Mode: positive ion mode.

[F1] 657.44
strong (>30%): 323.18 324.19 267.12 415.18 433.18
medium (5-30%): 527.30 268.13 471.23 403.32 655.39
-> Tentatively CC(C)(C)c1cc(CCC(=O)OCC(CO)(CO)COC(=O)CCc2cc(C(C)(C)C)c(O)c(C(C)(C)C)c2)cc(C(C)(C)C)c1O (C39H60O8, [M+H]+). Class: Benzene and substituted derivatives. A better scan would help confirm this. Elutes at 7.9 min.
Structure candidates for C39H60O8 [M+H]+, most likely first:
  CC(C)(C)c1cc(CCC(=O)OCC(CO)(CO)COC(=O)CCc2cc(C(C)(C)C)c(O)c(C(C)(C)C)c2)cc(C(C)(C)C)c1O 0.52
  CC(C)(C)c1cc(CCC(=O)OCC(C)(COC(=O)CCc2cc(C(C)(C)C)c(O)c(C(C)(C)C)c2)C(O)O)cc(C(C)(C)C)c1O 0.05
  not listed 0.43

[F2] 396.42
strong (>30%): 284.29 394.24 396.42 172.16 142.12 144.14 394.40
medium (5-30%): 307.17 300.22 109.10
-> Ion formula probably C26H54NO+. Elutes at 10.4 min.

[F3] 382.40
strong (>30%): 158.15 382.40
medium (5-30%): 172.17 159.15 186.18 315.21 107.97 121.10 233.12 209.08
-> Ion formula probably C25H52NO+. Elutes at 10.3 min.

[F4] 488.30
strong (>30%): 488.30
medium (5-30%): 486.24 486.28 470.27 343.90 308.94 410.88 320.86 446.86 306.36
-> The ion is C26H43NNaO6+. Another ion of the same compound would help confirm this. Elutes at 4.5 min.

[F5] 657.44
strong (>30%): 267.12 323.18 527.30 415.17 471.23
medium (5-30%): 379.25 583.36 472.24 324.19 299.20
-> Tentatively CC(C)(C)c1cc(CCC(=O)OCC(CO)(CO)COC(=O)CCc2cc(C(C)(C)C)c(O)c(C(C)(C)C)c2)cc(C(C)(C)C)c1O (C39H60O8, [M+H]+). Class: Benzene and substituted derivatives. A better scan would help confirm this. Elutes at 7.9 min.
Structure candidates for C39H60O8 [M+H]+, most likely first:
  CC(C)(C)c1cc(CCC(=O)OCC(CO)(CO)COC(=O)CCc2cc(C(C)(C)C)c(O)c(C(C)(C)C)c2)cc(C(C)(C)C)c1O 0.51
  CC(C)(C)c1cc(CCC(=O)OCC(C)(COC(=O)CCc2cc(C(C)(C)C)c(O)c(C(C)(C)C)c2)C(O)O)cc(C(C)(C)C)c1O 0.05
  not listed 0.44

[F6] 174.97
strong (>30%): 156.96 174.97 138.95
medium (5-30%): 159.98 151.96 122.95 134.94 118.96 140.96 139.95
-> Reads as inorganic or metal-containing ion. Elutes at 2.7 min.

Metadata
The study covers: Acropora, Porites
Mass spectrometer: maXis
Material: coral or algae tissue disc
Method: maXis qTOF positive mode
Transect sample: E
Setting: Millennium island
Extract: 70% methanol
Title: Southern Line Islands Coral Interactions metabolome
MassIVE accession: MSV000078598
